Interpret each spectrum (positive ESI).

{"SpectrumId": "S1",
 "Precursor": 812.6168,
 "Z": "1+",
 "data": [[86.0965, 22], [184.0735, 999, "C5H15NO4P+"], [812.6172, 25, "precursor"]]}
ID: Likely formula C46H86NO8P ([M+H]+, ion C46H87NO8P+). Likely class: Glycerophospholipids.

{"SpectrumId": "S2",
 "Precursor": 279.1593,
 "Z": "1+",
 "data": [[57.0703, 44, "C4H9+"], [149.0236, 999, "C8H5O3+"], [167.0338, 16], [209.0812, 11]]}
ID: Likely formula C16H22O4 ([M+H]+, ion C16H23O4+). Likely class: Benzene and substituted derivatives.
Ranked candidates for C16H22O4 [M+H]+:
Diisobutyl phthalate, CC(C)COC(=O)c1ccccc1C(=O)OCC(C)C, p=0.30
Dibutyl phthalate, CCCCOC(=O)c1ccccc1C(=O)OCCCC, p=0.09
Octyl hydrogen phthalate, CCCCCCCCOC(=O)c1ccccc1C(=O)O, p=0.07
other, p=0.54

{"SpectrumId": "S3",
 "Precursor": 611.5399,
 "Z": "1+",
 "data": [[62.0493, 438], [67.0546, 532, "C5H7+"], [81.0698, 906, "C6H9+"], [95.0855, 999, "C7H11+"], [121.1014, 698, "C9H13+"], [123.1172, 538, "C9H15+"], [225.9489, 562], [300.1081, 609]]}
ID: Tentative composition C41H71O3+.

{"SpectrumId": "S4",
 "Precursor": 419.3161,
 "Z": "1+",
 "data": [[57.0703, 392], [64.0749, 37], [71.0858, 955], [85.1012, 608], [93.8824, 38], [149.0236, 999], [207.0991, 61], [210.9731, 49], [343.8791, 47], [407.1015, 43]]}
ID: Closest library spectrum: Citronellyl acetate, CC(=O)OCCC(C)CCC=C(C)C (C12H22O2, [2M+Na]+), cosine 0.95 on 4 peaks; too weak to name it. Ranked ion formulas (unconfirmed): C26H43O4+, score 0.88. If right, neutral C26H42O4, [M+H]+. Assuming C26H43O4+: peaks explained: 149.0236 C8H5O3+, 85.1012 C6H13+, 71.0858 C5H11+, 57.0703 C4H9+.

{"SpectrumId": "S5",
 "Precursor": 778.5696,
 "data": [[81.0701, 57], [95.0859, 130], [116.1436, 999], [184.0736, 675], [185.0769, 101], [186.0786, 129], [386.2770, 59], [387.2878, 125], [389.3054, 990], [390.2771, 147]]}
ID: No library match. No formula scored well. Fragments with one fitting formula: 116.1436 C7H18N+, 95.0859 C7H11+, 81.0701 C6H9+.

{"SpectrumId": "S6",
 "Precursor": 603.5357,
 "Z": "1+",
 "data": [[57.0702, 78, "C4H9+"], [69.0701, 66, "C5H9+"], [71.0858, 176, "C5H11+"], [81.0701, 217, "C6H9+"], [83.0857, 71, "C6H11+"], [95.0857, 232, "C7H11+"], [109.1014, 100, "C8H13+"], [121.1013, 88, "C9H13+"], [135.1176, 71, "C10H15+"], [603.5347, 999, "precursor"]]}
ID: Tentative composition C39H71O4+.

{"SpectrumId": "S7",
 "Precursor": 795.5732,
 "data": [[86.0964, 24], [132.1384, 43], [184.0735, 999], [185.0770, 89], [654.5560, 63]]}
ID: Composition C45H81NO8P+; not identified further. Likely class: Glycerophospholipids. The selected precursor is its M+1 isotope peak.

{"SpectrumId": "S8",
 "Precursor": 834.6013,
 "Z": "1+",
 "data": [[75.0607, 149], [80.9986, 181], [92.9909, 170], [146.9824, 799, "C2H5NaO4P+"], [184.0738, 354], [651.5291, 999], [718.3445, 181], [775.5187, 390], [834.5953, 384, "precursor"]]}
ID: Likely the lipid PC 38:3 (C46H86NO8P, [M+Na]+). Another ion of the same compound would help confirm this.

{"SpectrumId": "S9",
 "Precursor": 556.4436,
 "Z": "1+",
 "data": [[87.9100, 91], [89.0597, 842, "C4H9O2+"], [133.0860, 999, "C6H13O3+"], [152.0689, 90], [177.1122, 405, "C8H17O4+"], [262.2869, 80], [371.2268, 773, "C16H35O9+"], [512.9212, 94]]}
ID: Likely Octaethylene glycol monododecyl ether, CCCCCCCCCCCCOCCOCCOCCOCCOCCOCCOCCOCCO or a close isomer (C28H58O9, [M+NH4]+). Likely class: Organooxygen compounds.
Ranked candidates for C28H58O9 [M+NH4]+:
Octaethylene glycol monododecyl ether, CCCCCCCCCCCCOCCOCCOCCOCCOCCOCCOCCOCCO, p=0.75
other, p=0.25

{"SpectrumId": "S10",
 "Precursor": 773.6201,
 "data": [[86.0966, 21], [184.0735, 999, "C5H15NO4P+"], [185.0767, 63], [186.0778, 27], [630.5532, 13], [631.5529, 14], [632.5604, 59, "C40H74NO4+"], [731.4905, 12], [773.6136, 15, "precursor"]]}
ID: A weak lead: SM 38:2;O3, C43H85N2O7P, [M+H]+. A better scan would help confirm this.

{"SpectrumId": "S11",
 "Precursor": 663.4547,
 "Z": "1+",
 "data": [[57.0703, 13], [439.2039, 151, "C26H32O4P+"], [495.2660, 999, "C30H40O4P+"], [496.2682, 15], [551.3295, 928, "C34H48O4P+"], [552.3303, 17], [607.3919, 540, "C38H56O4P+ (C4H8 lost)"], [663.4536, 105, "precursor"]]}
ID: [M+H]+ of C42H63O4P, probably Tris(2,4-di-tert-butylphenyl)phosphate, CC(C)(C)c1ccc(OP(=O)(Oc2ccc(C(C)(C)C)cc2C(C)(C)C)Oc2ccc(C(C)(C)C)cc2C(C)(C)C)c(C(C)(C)C)c1. Likely class: Organic phosphoric acids and derivatives.
Ranked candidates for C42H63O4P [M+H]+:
Tris(2,4-di-tert-butylphenyl)phosphate, CC(C)(C)c1ccc(OP(=O)(Oc2ccc(C(C)(C)C)cc2C(C)(C)C)Oc2ccc(C(C)(C)C)cc2C(C)(C)C)c(C(C)(C)C)c1, p=0.80
tris(3,5-ditert-butylphenyl) phosphate, CC(C)(C)c1cc(OP(=O)(Oc2cc(C(C)(C)C)cc(C(C)(C)C)c2)Oc2cc(C(C)(C)C)cc(C(C)(C)C)c2)cc(C(C)(C)C)c1, p=0.04
other, p=0.16

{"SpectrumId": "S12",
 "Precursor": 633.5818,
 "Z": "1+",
 "data": [[54.0219, 50], [57.0702, 70, "C4H9+"], [81.0700, 108, "C6H9+"], [83.0857, 73, "C6H11+"], [95.0858, 133, "C7H11+"], [97.1014, 128, "C7H13+"], [109.1013, 84, "C8H13+"], [225.8622, 54], [283.8920, 58], [633.5824, 999, "precursor"]]}
ID: Tentative composition C41H77O4+. Likely class: Glycerolipids.

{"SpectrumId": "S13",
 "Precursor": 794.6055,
 "data": [[86.0966, 48, "C5H12N+"], [97.1012, 13], [125.0003, 11], [132.1382, 76, "C7H18NO+"], [146.9820, 28], [184.0736, 999, "C5H15NO4P+"], [589.5544, 12], [653.5500, 174], [735.5286, 68], [794.6086, 55, "precursor"]]}
ID: Likely formula C46H84NO7P ([M+H]+, ion C46H85NO7P+).

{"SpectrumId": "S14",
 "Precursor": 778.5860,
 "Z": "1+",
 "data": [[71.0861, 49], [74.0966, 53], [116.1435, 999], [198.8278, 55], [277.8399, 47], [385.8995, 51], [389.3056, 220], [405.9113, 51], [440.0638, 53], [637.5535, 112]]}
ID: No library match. No formula scored well. Fragments with one fitting formula: 116.1435 C7H18N+, 74.0966 C4H12N+.

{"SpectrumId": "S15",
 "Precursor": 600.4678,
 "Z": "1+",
 "data": [[89.0598, 704, "C4H9O2+"], [133.0864, 999, "C6H13O3+"], [177.1133, 510, "C8H17O4+"], [326.8944, 118], [386.8365, 144], [404.8495, 179], [415.2533, 535, "C18H39O10+"], [536.9675, 117]]}
ID: Likely Polidocanol, CCCCCCCCCCCCOCCOCCOCCOCCOCCOCCOCCOCCOCCO or a close isomer (C30H62O10, [M+NH4]+). Likely class: Organooxygen compounds.
Ranked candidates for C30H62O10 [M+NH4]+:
Polidocanol, CCCCCCCCCCCCOCCOCCOCCOCCOCCOCCOCCOCCOCCO, p=0.83
other, p=0.17

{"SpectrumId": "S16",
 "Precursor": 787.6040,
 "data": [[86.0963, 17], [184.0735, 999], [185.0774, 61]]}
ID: Composition C44H85NO8P+; not identified further. The selected precursor is its M+1 isotope peak.

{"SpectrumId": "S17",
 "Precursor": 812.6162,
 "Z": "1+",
 "data": [[86.0965, 17], [184.0736, 999, "C5H15NO4P+"], [812.6246, 31, "precursor"]]}
ID: Likely formula C46H86NO8P ([M+H]+, ion C46H87NO8P+).

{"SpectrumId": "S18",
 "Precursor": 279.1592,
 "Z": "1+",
 "data": [[57.0702, 42, "C4H9+"], [149.0235, 999, "C8H5O3+"], [205.0864, 22]]}
ID: [M+H]+ of C16H22O4; a weak lead is Dibutyl phthalate, CCCCOC(=O)c1ccccc1C(=O)OCCCC or something close to it. Likely class: Benzene and substituted derivatives.
Ranked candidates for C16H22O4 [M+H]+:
Dibutyl phthalate, CCCCOC(=O)c1ccccc1C(=O)OCCCC, p=0.47
Diisobutyl phthalate, CC(C)COC(=O)c1ccccc1C(=O)OCC(C)C, p=0.10
Octyl hydrogen phthalate, CCCCCCCCOC(=O)c1ccccc1C(=O)O, p=0.06
Butyl isobutyl phthalate, CCCCOC(=O)c1ccccc1C(=O)OCC(C)C, p=0.06
other, p=0.31

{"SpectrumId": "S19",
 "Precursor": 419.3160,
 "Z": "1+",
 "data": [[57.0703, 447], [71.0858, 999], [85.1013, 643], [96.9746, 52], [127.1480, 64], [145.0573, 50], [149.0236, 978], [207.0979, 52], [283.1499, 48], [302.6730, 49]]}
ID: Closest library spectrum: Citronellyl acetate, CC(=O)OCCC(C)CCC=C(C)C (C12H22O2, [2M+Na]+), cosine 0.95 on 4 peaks; too weak to name it. Ranked ion formulas (unconfirmed): C26H43O4+, score 0.89. If right, neutral C26H42O4, [M+H]+. Assuming C26H43O4+: assigned ions: 149.0236 C8H5O3+, 127.1480 C9H19+, 85.1013 C6H13+, 71.0858 C5H11+, 57.0703 C4H9+.

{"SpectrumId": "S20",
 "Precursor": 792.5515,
 "data": [[120.9663, 349], [130.1591, 66, "C8H20N+"], [164.0083, 999, "C2H8NNaO4P+"], [184.0730, 400], [185.0767, 79], [186.0783, 64], [629.5480, 248, "C39H74NaO4+"], [651.5327, 976, "C41H72NaO4+"], [749.5056, 275], [792.5485, 328, "precursor"]]}
ID: Tentative composition C43H80NNaO8P+.

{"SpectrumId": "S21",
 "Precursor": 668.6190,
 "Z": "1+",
 "data": [[59.8960, 96], [62.0250, 97], [123.1638, 98], [180.0971, 106], [283.2636, 999, "C18H35O2+"], [311.2951, 960, "C20H39O2+"], [668.6182, 747, "precursor"]]}
ID: Tentative composition C41H82NO5+.

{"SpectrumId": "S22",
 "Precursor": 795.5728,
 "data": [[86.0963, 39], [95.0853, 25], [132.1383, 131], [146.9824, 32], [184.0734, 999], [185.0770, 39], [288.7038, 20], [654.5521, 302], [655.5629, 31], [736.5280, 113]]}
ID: Composition C45H81NO8P+; not identified further. Likely class: Glycerophospholipids. The selected precursor is its M+1 isotope peak.

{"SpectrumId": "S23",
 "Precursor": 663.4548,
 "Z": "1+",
 "data": [[60.9325, 10], [328.0359, 12], [438.5092, 12], [439.2027, 149, "C26H32O4P+"], [495.2663, 970, "C30H40O4P+"], [551.3293, 999, "C34H48O4P+"], [607.3917, 480, "C38H56O4P+ (C4H8 lost)"], [663.4556, 102, "precursor"]]}
ID: [M+H]+ of C42H63O4P, probably Tris(2,4-di-tert-butylphenyl)phosphate, CC(C)(C)c1ccc(OP(=O)(Oc2ccc(C(C)(C)C)cc2C(C)(C)C)Oc2ccc(C(C)(C)C)cc2C(C)(C)C)c(C(C)(C)C)c1.
Ranked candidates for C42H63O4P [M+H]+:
Tris(2,4-di-tert-butylphenyl)phosphate, CC(C)(C)c1ccc(OP(=O)(Oc2ccc(C(C)(C)C)cc2C(C)(C)C)Oc2ccc(C(C)(C)C)cc2C(C)(C)C)c(C(C)(C)C)c1, p=0.80
tris(3,5-ditert-butylphenyl) phosphate, CC(C)(C)c1cc(OP(=O)(Oc2cc(C(C)(C)C)cc(C(C)(C)C)c2)Oc2cc(C(C)(C)C)cc(C(C)(C)C)c2)cc(C(C)(C)C)c1, p=0.04
other, p=0.16

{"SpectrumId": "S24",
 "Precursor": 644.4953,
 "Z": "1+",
 "data": [[89.0598, 937, "C4H9O2+"], [123.9074, 105], [133.0859, 999, "C6H13O3+"], [177.1124, 211, "C8H17O4+"], [231.1355, 142], [347.2129, 134], [380.6624, 124], [459.2794, 249, "C20H43O11+"], [473.4130, 138]]}
ID: Likely formula C32H66O11 ([M+NH4]+, ion C32H70NO11+). Likely class: Organooxygen compounds.
Ranked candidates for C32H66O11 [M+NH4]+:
CCCCCCCCCCCCOCCOCCOCCOCCOCCOCCOCCOCCOCCOCCO, p=0.37
CC(C)CC(C)CC(CC(C)C)OCCOCCOCCOCCOCCOCCOCCOCCOCCOCCO, p=0.06
CCCCCCCCCCC(C)OCCOCCOCCOCCOCCOCCOCCOCCOCCOCCO (in silico), p=0.04
other, p=0.53

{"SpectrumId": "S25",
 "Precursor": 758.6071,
 "data": [[81.0699, 20], [83.0856, 11], [97.1013, 18], [184.0735, 999, "C5H15NO4P+"], [265.2530, 12], [617.5507, 415, "C40H73O4+"], [618.5549, 40], [758.6016, 24, "precursor"]]}
ID: Tentative composition C43H85NO7P+. Likely class: Glycerophospholipids.

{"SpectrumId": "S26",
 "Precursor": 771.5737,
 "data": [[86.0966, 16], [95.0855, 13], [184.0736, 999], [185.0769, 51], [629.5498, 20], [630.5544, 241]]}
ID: Composition C43H81NO8P+; not identified further. Likely class: Glycerophospholipids. The selected precursor is its M+1 isotope peak.

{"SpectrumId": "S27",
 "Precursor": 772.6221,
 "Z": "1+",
 "data": [[86.0965, 19], [184.0736, 999, "C5H15NO4P+"], [772.6263, 22, "precursor"]]}
ID: Likely formula C44H86NO7P ([M+H]+, ion C44H87NO7P+). Likely class: Glycerophospholipids.

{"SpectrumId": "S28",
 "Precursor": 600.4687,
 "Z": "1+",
 "data": [[87.0445, 113, "C4H7O2+"], [89.0597, 999, "C4H9O2+"], [90.0039, 108], [133.0862, 811, "C6H13O3+"], [177.1123, 533, "C8H17O4+"], [256.7369, 112], [415.2549, 202, "C18H39O10+"], [539.5627, 124], [540.9578, 107], [541.6166, 120]]}
ID: Likely Polidocanol, CCCCCCCCCCCCOCCOCCOCCOCCOCCOCCOCCOCCOCCO or a close isomer (C30H62O10, [M+NH4]+). Likely class: Organooxygen compounds.
Ranked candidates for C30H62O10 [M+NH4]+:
Polidocanol, CCCCCCCCCCCCOCCOCCOCCOCCOCCOCCOCCOCCOCCO, p=0.83
other, p=0.17

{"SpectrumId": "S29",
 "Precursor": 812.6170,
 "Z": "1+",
 "data": [[86.0965, 23], [184.0736, 999, "C5H15NO4P+"], [812.6166, 27, "precursor"]]}
ID: Likely formula C46H86NO8P ([M+H]+, ion C46H87NO8P+).

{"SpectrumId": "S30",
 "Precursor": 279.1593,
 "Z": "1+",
 "data": [[57.0703, 42, "C4H9+"], [149.0235, 999, "C8H5O3+"], [167.0341, 13], [205.0864, 26]]}
ID: [M+H]+ of C16H22O4; a weak lead is Dibutyl phthalate, CCCCOC(=O)c1ccccc1C(=O)OCCCC or something close to it.
Ranked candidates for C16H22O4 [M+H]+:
Dibutyl phthalate, CCCCOC(=O)c1ccccc1C(=O)OCCCC, p=0.41
Octyl hydrogen phthalate, CCCCCCCCOC(=O)c1ccccc1C(=O)O, p=0.12
Diisobutyl phthalate, CC(C)COC(=O)c1ccccc1C(=O)OCC(C)C, p=0.09
Butyl isobutyl phthalate, CCCCOC(=O)c1ccccc1C(=O)OCC(C)C, p=0.06
other, p=0.32

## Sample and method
Organism or sample type: Homo sapiens
MS platform: Thermo Q Exactive Orbitrap
Method: positive polarity, reversed-phase C18
Strain: LNCaP AI
Extract: butanol-methanol (1:1)
Material: LNCaP AI cells
Sample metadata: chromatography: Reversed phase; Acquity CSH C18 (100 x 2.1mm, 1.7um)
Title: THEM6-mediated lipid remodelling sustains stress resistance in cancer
